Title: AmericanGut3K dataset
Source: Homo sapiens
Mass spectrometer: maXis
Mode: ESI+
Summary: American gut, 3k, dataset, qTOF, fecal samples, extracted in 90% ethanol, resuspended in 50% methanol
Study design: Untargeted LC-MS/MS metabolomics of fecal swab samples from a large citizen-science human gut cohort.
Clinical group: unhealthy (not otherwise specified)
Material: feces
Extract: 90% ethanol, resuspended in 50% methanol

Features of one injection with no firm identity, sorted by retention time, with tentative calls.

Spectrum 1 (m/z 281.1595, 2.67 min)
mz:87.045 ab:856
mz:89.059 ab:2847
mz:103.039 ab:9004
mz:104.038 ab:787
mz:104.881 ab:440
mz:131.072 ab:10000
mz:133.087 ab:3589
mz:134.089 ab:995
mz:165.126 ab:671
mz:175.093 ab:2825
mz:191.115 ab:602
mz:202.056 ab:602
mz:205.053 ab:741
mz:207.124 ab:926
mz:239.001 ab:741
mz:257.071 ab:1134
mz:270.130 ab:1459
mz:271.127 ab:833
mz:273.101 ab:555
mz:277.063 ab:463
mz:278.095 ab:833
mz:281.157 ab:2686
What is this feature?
Tentative composition C12H25O7+. A better scan would help confirm this.

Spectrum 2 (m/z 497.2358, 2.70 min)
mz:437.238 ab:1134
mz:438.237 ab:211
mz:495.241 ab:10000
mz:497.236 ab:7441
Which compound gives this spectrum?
Tentative composition C20H42KO11+. Another ion of the same compound would help confirm this.

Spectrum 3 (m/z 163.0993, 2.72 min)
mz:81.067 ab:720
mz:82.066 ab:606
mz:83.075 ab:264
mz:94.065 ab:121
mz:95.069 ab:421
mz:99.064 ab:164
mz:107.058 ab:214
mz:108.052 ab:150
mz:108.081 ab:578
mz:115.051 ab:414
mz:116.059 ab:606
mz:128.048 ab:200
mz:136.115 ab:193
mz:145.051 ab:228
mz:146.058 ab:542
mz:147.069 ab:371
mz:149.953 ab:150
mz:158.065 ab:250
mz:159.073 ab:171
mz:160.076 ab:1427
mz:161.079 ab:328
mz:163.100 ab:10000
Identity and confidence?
By mass alone: 108.081 C7H10N+, 94.065 C6H8N+.

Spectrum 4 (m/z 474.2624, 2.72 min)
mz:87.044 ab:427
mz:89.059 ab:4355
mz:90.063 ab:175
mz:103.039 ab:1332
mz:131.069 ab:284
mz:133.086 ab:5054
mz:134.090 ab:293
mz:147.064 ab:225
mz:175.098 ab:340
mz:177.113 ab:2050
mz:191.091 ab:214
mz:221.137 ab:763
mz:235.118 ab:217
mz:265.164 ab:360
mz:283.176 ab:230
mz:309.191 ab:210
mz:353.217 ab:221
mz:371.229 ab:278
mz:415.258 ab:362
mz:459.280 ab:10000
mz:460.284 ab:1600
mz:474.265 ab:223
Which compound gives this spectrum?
By mass alone: 103.039 C4H7O3+, 89.059 C4H9O2+. Possible markers: 89.059 (polyethylene glycol unit).

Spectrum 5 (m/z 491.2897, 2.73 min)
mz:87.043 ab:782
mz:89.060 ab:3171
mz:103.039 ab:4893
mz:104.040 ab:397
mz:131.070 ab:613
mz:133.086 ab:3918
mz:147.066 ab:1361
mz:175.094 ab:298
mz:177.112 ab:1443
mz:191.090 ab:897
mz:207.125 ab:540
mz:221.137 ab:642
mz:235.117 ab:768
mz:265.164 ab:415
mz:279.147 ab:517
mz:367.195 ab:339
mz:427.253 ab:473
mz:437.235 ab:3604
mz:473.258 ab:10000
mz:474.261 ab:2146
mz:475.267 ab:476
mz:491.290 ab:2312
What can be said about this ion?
Tentative composition C28H44O5P+. The call may need more than this one scan.

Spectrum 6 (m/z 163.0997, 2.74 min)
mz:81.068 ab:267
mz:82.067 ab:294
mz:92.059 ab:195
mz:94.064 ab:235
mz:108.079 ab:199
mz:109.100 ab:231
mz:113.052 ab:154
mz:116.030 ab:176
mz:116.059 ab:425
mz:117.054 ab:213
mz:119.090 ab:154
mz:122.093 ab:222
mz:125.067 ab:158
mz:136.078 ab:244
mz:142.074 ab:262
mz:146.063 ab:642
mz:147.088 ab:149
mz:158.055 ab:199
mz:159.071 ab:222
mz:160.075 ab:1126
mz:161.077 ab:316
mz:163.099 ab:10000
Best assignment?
By mass alone: 109.100 C8H13+.

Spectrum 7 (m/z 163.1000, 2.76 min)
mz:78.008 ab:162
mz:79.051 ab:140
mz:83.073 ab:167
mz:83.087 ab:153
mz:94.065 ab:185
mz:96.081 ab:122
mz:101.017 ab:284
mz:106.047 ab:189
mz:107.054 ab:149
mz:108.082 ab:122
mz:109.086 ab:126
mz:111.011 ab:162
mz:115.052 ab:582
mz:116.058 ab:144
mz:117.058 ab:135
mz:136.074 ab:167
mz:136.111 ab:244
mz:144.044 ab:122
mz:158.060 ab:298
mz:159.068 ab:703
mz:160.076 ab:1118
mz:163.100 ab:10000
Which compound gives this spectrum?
Losses from the precursor: C2H6O to 117.058. By mass alone: 96.081 C6H10N+, 94.065 C6H8N+.

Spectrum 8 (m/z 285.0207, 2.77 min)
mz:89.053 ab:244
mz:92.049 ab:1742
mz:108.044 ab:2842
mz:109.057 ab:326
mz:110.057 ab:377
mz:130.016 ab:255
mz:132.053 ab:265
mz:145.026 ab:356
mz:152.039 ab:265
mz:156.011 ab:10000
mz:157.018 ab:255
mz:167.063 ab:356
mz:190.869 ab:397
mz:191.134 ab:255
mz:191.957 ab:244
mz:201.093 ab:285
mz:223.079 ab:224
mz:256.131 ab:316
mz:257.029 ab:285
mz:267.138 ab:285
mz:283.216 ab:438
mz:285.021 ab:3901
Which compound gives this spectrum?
Likely Sulfachloropyridazine, Nc1ccc(S(=O)(=O)Nc2ccc(Cl)nn2)cc1 or a close isomer (C10H9ClN4O2S, [M+H]+). Class: Benzene and substituted derivatives. A better scan would help confirm this.
Chance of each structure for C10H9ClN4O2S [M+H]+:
Sulfaclozine, Nc1ccc(S(=O)(=O)Nc2cncc(Cl)n2)cc1 (30%)
Sulfachloropyridazine, Nc1ccc(S(=O)(=O)Nc2ccc(Cl)nn2)cc1 (23%)
sulfachlorpyrazine, Nc1ccc(S(=O)(=O)Nc2cnc(Cl)cn2)cc1 (3%)
other (44%)

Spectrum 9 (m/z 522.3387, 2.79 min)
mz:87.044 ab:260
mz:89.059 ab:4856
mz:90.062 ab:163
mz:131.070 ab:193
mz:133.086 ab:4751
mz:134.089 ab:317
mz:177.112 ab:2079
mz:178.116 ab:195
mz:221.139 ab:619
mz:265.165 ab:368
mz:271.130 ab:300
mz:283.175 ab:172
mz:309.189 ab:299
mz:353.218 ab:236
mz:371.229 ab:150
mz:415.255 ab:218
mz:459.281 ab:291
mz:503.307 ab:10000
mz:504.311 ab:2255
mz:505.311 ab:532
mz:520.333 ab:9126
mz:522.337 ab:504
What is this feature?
By mass alone: 89.059 C4H9O2+. Possible markers: 89.059 (polyethylene glycol unit).

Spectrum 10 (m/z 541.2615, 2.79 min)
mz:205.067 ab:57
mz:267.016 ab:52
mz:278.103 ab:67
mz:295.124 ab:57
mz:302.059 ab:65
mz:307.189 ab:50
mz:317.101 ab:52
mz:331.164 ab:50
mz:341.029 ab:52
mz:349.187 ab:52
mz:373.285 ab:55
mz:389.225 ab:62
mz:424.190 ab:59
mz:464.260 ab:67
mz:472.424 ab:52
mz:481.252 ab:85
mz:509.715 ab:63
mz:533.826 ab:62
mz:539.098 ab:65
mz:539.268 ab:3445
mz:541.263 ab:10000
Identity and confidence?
Tentative composition C22H46KO12+. Another ion of the same compound would help confirm this.

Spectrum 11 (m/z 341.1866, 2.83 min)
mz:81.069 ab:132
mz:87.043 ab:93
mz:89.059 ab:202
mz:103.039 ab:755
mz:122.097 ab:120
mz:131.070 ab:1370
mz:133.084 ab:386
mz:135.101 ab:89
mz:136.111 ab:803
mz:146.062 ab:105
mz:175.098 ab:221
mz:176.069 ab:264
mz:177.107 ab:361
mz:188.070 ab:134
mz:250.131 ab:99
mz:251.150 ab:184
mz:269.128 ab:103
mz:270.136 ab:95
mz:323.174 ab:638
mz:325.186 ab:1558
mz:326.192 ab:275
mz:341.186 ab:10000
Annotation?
Likely formula C20H24N2O3 ([M+H]+, ion C20H25N2O3+). A better scan would help confirm this.
Chance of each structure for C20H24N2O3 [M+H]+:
3-hydroxyquinidine, C=CC1(O)CN2CCC1CC2C(O)c1ccnc2ccc(OC)cc12 (22%)
Quinine N-Oxide, C=CC1C[N+]2([O-])CCC1CC2C(O)c1ccnc2ccc(OC)cc12 (12%)
other (66%)

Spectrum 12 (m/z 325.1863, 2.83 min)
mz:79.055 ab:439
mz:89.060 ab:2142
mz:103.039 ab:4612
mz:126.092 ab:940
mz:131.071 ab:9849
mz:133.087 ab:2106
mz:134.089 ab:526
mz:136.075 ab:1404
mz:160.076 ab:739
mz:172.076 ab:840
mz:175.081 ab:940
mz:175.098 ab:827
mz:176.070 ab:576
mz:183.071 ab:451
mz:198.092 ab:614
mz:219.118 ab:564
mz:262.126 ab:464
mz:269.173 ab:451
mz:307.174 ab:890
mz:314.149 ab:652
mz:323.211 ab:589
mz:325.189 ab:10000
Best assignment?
By mass alone: 126.092 C7H12NO+, 103.039 C4H7O3+, 89.060 C4H9O2+. Possible markers: 89.060 (polyethylene glycol unit).

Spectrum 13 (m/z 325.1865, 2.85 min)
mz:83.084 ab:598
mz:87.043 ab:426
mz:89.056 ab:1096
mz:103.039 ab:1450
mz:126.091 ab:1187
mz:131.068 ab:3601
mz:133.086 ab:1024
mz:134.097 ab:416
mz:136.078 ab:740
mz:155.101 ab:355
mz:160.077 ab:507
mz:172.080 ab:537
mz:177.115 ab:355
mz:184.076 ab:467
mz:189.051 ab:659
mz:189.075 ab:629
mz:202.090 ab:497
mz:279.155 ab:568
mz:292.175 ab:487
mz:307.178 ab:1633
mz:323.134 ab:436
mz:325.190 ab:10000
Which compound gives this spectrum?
By mass alone: 126.091 C7H12NO+, 103.039 C4H7O3+, 87.043 C4H7O2+.

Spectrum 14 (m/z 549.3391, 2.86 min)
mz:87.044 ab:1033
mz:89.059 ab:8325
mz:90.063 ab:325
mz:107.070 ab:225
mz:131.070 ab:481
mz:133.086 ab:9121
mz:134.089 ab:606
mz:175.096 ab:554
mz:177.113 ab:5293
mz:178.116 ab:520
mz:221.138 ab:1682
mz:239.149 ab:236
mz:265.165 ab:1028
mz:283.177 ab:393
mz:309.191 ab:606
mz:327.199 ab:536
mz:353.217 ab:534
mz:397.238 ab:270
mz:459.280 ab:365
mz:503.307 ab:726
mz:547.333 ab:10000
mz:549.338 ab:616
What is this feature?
By mass alone: 89.059 C4H9O2+, 87.044 C4H7O2+. Possible markers: 89.059 (polyethylene glycol unit).

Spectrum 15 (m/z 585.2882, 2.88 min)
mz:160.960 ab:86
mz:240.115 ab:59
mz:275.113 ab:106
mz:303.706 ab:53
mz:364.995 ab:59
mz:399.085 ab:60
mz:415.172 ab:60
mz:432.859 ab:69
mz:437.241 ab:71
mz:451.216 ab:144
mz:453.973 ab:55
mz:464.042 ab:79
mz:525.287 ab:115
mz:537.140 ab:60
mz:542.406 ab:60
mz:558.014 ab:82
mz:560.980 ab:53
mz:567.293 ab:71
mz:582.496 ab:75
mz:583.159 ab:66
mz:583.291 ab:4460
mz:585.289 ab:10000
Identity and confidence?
Tentative composition C24H50KO13+. A better scan would help confirm this.

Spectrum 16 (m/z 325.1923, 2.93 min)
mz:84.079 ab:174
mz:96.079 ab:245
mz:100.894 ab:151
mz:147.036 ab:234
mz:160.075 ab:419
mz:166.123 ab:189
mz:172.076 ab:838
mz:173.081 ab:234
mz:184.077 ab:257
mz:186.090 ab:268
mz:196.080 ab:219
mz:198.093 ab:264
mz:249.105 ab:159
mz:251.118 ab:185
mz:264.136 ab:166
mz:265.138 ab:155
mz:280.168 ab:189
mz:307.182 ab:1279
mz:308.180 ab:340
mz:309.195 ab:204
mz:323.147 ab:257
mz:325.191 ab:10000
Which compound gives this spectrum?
Tentative composition C20H25N2O2+. A better scan would help confirm this.

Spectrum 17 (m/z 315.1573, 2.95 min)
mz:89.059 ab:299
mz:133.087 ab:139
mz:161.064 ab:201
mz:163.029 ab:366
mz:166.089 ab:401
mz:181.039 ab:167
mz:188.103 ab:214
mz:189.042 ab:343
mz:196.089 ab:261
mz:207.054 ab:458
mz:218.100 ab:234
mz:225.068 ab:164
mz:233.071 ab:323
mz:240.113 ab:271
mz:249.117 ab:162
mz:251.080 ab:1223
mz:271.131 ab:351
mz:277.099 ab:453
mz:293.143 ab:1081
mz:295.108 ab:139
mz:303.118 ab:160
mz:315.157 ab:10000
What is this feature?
Tentative composition C19H23O4+. A better scan would help confirm this.

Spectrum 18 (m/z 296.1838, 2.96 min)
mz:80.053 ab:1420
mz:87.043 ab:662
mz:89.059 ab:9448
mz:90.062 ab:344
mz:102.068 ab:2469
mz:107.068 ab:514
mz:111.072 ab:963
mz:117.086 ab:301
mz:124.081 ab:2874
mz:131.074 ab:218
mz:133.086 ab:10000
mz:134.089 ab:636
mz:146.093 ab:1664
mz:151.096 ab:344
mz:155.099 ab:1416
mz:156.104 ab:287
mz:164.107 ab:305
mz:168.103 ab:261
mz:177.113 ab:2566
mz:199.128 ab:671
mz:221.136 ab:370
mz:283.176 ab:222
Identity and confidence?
Tentative composition C16H26NO4+. A better scan would help confirm this.

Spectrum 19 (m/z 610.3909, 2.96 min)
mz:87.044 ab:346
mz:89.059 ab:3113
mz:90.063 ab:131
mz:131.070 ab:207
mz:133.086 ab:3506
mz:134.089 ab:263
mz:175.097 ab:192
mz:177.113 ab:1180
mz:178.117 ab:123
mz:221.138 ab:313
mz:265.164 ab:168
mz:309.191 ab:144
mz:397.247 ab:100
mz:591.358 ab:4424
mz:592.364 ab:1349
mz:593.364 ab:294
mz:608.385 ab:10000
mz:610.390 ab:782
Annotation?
By mass alone: 89.059 C4H9O2+. Possible markers: 89.059 (polyethylene glycol unit).

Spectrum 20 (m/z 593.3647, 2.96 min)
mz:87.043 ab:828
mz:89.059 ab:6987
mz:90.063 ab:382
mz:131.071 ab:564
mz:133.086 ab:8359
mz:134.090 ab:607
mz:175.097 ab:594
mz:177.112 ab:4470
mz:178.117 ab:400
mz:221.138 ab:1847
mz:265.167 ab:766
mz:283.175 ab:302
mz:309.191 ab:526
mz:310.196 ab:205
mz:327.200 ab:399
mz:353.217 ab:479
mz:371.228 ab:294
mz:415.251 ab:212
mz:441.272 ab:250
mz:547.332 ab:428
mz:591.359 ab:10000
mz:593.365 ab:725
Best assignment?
By mass alone: 131.071 C6H11O3+, 89.059 C4H9O2+, 87.043 C4H7O2+. Possible markers: 89.059 (polyethylene glycol unit).

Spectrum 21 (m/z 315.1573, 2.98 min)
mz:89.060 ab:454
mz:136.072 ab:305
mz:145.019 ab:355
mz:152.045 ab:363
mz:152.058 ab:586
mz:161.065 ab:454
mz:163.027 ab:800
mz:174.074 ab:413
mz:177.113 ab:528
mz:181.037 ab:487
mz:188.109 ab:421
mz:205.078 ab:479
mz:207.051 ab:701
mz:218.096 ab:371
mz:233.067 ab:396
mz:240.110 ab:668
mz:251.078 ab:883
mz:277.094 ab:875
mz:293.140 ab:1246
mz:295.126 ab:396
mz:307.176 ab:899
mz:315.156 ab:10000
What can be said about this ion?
Tentative composition C19H23O4+. A better scan would help confirm this.

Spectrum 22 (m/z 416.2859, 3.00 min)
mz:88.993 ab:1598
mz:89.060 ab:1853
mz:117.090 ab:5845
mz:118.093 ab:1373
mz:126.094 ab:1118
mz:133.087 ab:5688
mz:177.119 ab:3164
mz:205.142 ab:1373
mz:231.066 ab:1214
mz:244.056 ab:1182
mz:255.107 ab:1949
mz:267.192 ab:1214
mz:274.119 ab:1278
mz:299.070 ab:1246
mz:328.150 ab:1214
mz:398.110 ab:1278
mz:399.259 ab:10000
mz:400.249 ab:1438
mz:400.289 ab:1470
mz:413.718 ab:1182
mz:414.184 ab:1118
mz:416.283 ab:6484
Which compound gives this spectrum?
Tentative composition C18H42NO9+. A better scan would help confirm this.
